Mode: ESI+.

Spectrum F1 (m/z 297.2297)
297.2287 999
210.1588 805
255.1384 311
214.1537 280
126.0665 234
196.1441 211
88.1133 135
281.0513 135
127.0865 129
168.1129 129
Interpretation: Low-mass fragments fit 168.1129 C8H14N3O+. It comes off at 16.1 min.

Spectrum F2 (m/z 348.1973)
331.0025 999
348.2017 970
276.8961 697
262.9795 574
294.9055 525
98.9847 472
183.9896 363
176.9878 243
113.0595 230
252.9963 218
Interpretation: No confident match or formula. It comes off at 16.5 min.

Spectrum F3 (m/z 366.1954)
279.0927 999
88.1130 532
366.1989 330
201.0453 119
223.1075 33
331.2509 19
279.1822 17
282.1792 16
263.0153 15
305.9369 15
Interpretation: Candidate ion formulas, none certain: C25H24N3+, score 0.78. If C25H24N3+: assigned ions: 279.0927 C20H11N2+, 88.1130 C5H14N+. It comes off at 17.0 min.

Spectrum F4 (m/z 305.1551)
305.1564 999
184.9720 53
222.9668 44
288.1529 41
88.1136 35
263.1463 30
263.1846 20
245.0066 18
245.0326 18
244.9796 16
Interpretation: Precursor loses C2H2O to 263.1463. It comes off at 17.6 min.

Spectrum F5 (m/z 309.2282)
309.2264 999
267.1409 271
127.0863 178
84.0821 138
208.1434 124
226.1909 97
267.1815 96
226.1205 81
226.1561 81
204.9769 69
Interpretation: Precursor loses C3H6 to 267.1815. It comes off at 19.8 min.

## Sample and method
Method: reversed-phase LC-MS, positive mode, QTOF
Run type: pooled QC
Data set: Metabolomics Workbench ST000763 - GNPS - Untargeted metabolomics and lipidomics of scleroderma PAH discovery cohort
